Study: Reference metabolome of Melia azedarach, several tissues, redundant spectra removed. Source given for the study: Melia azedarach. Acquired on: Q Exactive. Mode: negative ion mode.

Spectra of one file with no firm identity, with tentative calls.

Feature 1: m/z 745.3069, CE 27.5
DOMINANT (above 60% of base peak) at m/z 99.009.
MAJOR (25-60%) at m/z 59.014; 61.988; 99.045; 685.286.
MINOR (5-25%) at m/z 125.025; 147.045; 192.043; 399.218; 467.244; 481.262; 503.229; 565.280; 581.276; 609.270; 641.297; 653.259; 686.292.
Ion formula probably C38H49O15-.
Assigned peaks: 641.297: C35H45O11-; 581.276: C33H41O9-; 503.229: C27H35O9-; 481.262: C29H37O6-; 467.244: C28H35O6-; 399.218: C24H31O5-; 192.043: C10H8O4-•; 147.045: C9H7O2-; 125.025: C6H5O3-; 99.045: C5H7O2-; 99.009: C4H3O3-; 59.014: C2H3O2-

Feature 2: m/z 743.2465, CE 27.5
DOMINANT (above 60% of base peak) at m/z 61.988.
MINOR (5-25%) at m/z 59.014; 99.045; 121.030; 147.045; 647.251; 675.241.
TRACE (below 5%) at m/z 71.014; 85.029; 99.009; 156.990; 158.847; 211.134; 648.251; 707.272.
Small ions: 99.045 C5H7O2-, 59.014 C2H3O2-. Formula: undetermined. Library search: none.

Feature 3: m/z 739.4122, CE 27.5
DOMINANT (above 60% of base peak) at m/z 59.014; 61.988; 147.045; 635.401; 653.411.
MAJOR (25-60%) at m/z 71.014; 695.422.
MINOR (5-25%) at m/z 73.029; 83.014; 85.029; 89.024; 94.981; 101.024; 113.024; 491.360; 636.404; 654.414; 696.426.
Ion formula probably C35H63O16-.
Assigned peaks: 695.422: C34H63O14-; 491.360: C26H51O8-; 147.045: C9H7O2-; 113.024: C5H5O3-; 101.024: C4H5O3-; 89.024: C3H5O3-; 85.029: C4H5O2-; 83.014: C4H3O2-; 73.029: C3H5O2-; 71.014: C3H3O2-; 59.014: C2H3O2-

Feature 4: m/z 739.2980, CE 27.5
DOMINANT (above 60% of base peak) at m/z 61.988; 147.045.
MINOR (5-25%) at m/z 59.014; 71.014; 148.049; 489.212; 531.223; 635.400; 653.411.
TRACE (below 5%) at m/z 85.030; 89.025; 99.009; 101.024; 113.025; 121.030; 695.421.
Ion formula probably C39H47O14-. Some main peaks are unassigned, so the spectrum may be mixed.

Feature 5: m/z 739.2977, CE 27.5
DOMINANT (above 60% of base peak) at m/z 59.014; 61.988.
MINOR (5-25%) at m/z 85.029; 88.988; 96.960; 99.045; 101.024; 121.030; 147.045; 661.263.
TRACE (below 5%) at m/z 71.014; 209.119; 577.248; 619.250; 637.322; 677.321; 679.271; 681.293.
Ion formula probably C39H47O14-.

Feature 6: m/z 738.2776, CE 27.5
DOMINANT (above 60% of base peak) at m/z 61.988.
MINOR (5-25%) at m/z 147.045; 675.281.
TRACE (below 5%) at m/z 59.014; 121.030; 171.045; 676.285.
Ion formula probably C38H44NO14-.
Assigned peaks: 147.045: C9H7O2-

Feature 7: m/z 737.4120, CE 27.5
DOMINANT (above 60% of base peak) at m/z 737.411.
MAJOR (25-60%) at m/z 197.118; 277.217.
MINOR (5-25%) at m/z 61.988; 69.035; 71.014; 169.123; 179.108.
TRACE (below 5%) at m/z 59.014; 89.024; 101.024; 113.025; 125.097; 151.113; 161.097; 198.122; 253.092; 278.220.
Ion formula probably C39H61O13-.
Assigned peaks: 737.411: C39H61O13- (precursor); 277.217: C18H29O2-; 197.118: C11H17O3-; 179.108: C11H15O2-; 169.123: C10H17O2-; 161.097: C11H13O-; 151.113: C10H15O-; 101.024: C4H5O3-; 89.024: C3H5O3-; 71.014: C3H3O2-; 69.035: C4H5O-; 59.014: C2H3O2-

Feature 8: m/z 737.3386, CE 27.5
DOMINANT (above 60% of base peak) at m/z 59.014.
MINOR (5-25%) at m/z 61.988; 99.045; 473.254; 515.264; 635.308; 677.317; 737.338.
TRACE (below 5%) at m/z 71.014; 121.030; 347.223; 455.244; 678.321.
Ion formula probably C37H53O15-.
Assigned peaks: 737.338: C37H53O15- (precursor); 635.308: C33H47O12-; 99.045: C5H7O2-; 59.014: C2H3O2-

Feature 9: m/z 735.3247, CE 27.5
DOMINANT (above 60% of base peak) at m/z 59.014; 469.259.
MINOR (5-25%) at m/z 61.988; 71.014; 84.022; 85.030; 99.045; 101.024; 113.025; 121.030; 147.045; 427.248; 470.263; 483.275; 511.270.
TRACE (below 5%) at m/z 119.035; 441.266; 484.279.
Ion formula probably C37H51O15-.
Assigned peaks: 511.270: C30H39O7-; 483.275: C29H39O6-; 469.259: C28H37O6-; 441.266: C27H37O5-; 147.045: C9H7O2-; 121.030: C7H5O2-; 113.025: C5H5O3-; 101.024: C4H5O3-; 99.045: C5H7O2-; 85.030: C4H5O2-; 71.014: C3H3O2-; 59.014: C2H3O2-

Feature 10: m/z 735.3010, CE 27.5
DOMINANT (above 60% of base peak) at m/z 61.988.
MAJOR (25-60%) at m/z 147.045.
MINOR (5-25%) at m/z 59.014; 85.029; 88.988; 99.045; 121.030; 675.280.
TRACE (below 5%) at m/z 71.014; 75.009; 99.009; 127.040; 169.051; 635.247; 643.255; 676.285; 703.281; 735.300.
Precursor loses C2H4O2 to 675.280. Small ions: 99.045 C5H7O2-, 85.029 C4H5O2-, 59.014 C2H3O2-. Formula: undetermined. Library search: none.

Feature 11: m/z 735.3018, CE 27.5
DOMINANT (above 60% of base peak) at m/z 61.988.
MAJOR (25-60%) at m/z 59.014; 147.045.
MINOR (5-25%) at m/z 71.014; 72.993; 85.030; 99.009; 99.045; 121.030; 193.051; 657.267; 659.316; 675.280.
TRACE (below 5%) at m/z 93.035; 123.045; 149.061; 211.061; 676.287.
Small ions: 99.045 C5H7O2-, 99.009 C4H3O3-, 85.030 C4H5O2-, 72.993 C2HO3-, 71.014 C3H3O2-, 59.014 C2H3O2-. Formula: undetermined. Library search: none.

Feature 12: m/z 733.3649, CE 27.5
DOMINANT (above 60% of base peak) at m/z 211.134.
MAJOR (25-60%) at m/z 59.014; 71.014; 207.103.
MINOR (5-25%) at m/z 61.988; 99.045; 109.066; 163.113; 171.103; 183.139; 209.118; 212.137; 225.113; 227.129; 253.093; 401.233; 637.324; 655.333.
Small ions: 171.103 C9H15O3-, 163.113 C11H15O-, 109.066 C7H9O-, 99.045 C5H7O2-, 71.014 C3H3O2-, 59.014 C2H3O2-. Formula: undetermined. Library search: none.

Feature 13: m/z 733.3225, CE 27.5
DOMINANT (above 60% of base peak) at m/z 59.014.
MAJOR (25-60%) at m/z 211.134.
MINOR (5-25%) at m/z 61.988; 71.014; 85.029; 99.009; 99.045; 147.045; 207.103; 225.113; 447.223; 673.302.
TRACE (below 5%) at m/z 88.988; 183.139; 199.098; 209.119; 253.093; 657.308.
Precursor loses C2H4O2 to 673.302. Small ions: 99.045 C5H7O2-, 99.009 C4H3O3-, 85.029 C4H5O2-, 71.014 C3H3O2-, 59.014 C2H3O2-. Formula: undetermined. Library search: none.

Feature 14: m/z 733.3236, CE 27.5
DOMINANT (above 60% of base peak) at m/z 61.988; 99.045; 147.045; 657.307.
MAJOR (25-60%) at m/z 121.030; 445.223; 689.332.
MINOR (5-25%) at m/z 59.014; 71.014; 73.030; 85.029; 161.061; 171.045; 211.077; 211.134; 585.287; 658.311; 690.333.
Small ions: 99.045 C5H7O2-, 85.029 C4H5O2-, 73.030 C3H5O2-, 71.014 C3H3O2-, 59.014 C2H3O2-. Formula: undetermined. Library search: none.

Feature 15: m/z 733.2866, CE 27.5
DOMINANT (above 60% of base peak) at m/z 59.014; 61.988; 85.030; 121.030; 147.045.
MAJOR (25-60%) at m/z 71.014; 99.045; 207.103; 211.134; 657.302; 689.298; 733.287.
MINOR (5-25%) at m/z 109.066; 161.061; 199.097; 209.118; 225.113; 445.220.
Ion formula probably C40H45O13-.
Assigned peaks: 733.287: C40H45O13- (precursor); 689.298: C39H45O11-; 445.220: C32H29O2-; 225.113: C12H17O4-; 211.134: C12H19O3-; 209.118: C12H17O3-; 207.103: C12H15O3-; 199.097: C10H15O4-; 161.061: C10H9O2-; 147.045: C9H7O2-; 121.030: C7H5O2-; 109.066: C7H9O-; 99.045: C5H7O2-; 85.030: C4H5O2-; 71.014: C3H3O2-; 59.014: C2H3O2-

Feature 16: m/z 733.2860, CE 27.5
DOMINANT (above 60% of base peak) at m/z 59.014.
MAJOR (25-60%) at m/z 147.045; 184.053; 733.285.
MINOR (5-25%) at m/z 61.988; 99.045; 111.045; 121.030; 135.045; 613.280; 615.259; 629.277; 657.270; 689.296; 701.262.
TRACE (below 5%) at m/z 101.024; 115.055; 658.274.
Small ions: 111.045 C6H7O2-, 99.045 C5H7O2-, 59.014 C2H3O2-. Formula: undetermined. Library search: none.

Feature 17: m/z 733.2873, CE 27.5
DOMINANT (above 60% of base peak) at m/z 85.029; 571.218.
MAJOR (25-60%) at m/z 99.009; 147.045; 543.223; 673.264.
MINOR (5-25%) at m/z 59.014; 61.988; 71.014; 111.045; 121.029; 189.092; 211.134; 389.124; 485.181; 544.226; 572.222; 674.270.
Ion formula probably C40H45O13-.
Assigned peaks: 389.124: C20H21O8-; 211.134: C12H19O3-; 189.092: C12H13O2-; 147.045: C9H7O2-; 121.029: C7H5O2-; 111.045: C6H7O2-; 99.009: C4H3O3-; 85.029: C4H5O2-; 71.014: C3H3O2-; 59.014: C2H3O2-

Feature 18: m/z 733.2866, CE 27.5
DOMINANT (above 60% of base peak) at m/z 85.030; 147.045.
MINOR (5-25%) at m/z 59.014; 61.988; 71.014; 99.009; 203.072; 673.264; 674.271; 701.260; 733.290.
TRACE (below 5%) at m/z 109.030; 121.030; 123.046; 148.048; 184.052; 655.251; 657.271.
Ion formula probably C40H45O13-.
Assigned peaks: 733.290: C40H45O13- (precursor); 701.260: C39H41O12-; 657.271: C38H41O10-; 203.072: C12H11O3-; 147.045: C9H7O2-; 123.046: C7H7O2-; 121.030: C7H5O2-; 99.009: C4H3O3-; 85.030: C4H5O2-; 71.014: C3H3O2-; 59.014: C2H3O2-

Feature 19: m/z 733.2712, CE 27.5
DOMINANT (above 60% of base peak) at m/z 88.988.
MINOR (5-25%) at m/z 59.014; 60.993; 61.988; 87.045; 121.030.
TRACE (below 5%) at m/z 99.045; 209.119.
Ion formula probably C36H45O16-.
Assigned peaks: 121.030: C7H5O2-; 88.988: C2HO4-; 87.045: C4H7O2-; 60.993: CHO3-; 59.014: C2H3O2-

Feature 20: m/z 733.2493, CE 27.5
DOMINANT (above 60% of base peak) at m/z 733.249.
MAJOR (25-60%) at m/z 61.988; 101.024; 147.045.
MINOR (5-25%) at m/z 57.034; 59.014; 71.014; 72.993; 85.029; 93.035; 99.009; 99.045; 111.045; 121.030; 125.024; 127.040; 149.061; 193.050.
Small ions: 127.040 C6H7O3-, 125.024 C6H5O3-, 111.045 C6H7O2-, 101.024 C4H5O3-, 99.045 C5H7O2-, 99.009 C4H3O3-, 93.035 C6H5O-, 85.029 C4H5O2-, 72.993 C2HO3-, 71.014 C3H3O2-, 59.014 C2H3O2-, 57.034 C3H5O-. Formula: undetermined. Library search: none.

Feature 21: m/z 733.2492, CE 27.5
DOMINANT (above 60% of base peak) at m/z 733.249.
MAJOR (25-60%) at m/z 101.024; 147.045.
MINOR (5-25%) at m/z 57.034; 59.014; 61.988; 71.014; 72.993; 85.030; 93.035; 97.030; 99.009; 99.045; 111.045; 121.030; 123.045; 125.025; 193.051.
Small ions: 125.025 C6H5O3-, 123.045 C7H7O2-, 111.045 C6H7O2-, 101.024 C4H5O3-, 99.045 C5H7O2-, 99.009 C4H3O3-, 97.030 C5H5O2-, 93.035 C6H5O-, 85.030 C4H5O2-, 72.993 C2HO3-, 71.014 C3H3O2-, 59.014 C2H3O2-, 57.034 C3H5O-. Ranked ion formulas (unconfirmed): C39H41O14- (score 0.43, explains 92%). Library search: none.

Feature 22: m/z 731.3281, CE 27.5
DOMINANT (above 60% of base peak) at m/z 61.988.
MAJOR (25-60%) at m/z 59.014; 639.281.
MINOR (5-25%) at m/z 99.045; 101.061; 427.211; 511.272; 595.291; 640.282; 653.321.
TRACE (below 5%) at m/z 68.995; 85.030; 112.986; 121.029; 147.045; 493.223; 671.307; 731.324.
Ion formula probably C38H51O14-.
Assigned peaks: 731.324: C38H51O14- (precursor); 671.307: C36H47O12-; 639.281: C35H43O11-; 511.272: C30H39O7-; 121.029: C7H5O2-; 101.061: C5H9O2-; 99.045: C5H7O2-; 59.014: C2H3O2-

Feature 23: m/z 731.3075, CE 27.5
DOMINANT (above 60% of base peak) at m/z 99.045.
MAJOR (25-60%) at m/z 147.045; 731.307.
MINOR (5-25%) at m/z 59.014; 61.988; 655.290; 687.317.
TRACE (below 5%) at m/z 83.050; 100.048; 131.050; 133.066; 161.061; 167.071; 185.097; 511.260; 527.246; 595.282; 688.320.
Small ions: 99.045 C5H7O2-, 59.014 C2H3O2-. Formula: undetermined. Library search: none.

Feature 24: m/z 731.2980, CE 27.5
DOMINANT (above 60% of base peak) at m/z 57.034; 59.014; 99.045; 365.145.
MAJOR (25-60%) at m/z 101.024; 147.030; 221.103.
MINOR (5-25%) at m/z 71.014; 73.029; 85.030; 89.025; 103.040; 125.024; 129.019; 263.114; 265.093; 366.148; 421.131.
Composition C30H51O20-; not identified further.
Assigned peaks: 263.114: C11H19O7-; 221.103: C9H17O6-; 147.030: C5H7O5-; 129.019: C5H5O4-; 125.024: C6H5O3-; 103.040: C4H7O3-; 101.024: C4H5O3-; 99.045: C5H7O2-; 89.025: C3H5O3-; 85.030: C4H5O2-; 73.029: C3H5O2-; 71.014: C3H3O2-; 59.014: C2H3O2-; 57.034: C3H5O-

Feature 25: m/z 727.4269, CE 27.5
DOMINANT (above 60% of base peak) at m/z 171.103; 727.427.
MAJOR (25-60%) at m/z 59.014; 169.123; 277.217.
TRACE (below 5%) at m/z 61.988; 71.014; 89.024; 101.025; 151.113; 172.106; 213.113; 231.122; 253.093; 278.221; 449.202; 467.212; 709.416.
Ion C38H63O13-, likely [M-H]- of C38H64O13; structure open.
Assigned peaks: 727.427: C38H63O13- (precursor); 253.093: C9H17O8-; 213.113: C11H17O4-; 171.103: C9H15O3-; 169.123: C10H17O2-; 71.014: C3H3O2-; 59.014: C2H3O2-
